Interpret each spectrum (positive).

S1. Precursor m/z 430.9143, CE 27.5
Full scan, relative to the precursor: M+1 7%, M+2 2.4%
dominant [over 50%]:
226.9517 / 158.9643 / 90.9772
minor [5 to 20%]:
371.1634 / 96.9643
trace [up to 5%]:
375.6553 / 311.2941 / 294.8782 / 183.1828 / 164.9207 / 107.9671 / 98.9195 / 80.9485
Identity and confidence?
Probably not a sample metabolite as such: salt cluster ion, C6H6O12Na7+. (p = 0.84). Elutes at 14.3 min.

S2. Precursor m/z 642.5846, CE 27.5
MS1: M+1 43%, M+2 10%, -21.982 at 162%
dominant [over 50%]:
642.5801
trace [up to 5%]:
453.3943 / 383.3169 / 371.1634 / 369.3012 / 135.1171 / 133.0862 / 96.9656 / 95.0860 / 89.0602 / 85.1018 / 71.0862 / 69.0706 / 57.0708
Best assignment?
By mass alone: 133.0862 C6H13O3+, 95.0860 C7H11+, 89.0602 C4H9O2+, 85.1018 C6H13+, 71.0862 C5H11+, 69.0706 C5H9+. Elutes at 14.3 min.

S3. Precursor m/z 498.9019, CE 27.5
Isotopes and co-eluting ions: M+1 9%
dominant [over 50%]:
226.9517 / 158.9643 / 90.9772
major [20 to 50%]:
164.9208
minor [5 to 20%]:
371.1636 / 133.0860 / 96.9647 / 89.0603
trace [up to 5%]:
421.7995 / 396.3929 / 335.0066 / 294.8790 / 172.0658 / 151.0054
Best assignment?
Likely inorganic or metal-containing ion. (p = 0.80). Elutes at 14.3 min.

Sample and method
Species: Homo sapiens
Mass spectrometer: Thermo Q Exactive Orbitrap
Preparation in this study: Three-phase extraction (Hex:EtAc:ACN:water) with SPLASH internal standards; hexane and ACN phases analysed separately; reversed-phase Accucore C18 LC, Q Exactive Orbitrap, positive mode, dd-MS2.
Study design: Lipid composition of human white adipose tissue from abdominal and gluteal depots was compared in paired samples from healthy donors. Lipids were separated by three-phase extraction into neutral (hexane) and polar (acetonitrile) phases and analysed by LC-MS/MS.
Material: adipose tissue
Clinical group: healthy
Extract: hexane phase (neutral lipids)
Sample: extraction phase: HEX
Dataset: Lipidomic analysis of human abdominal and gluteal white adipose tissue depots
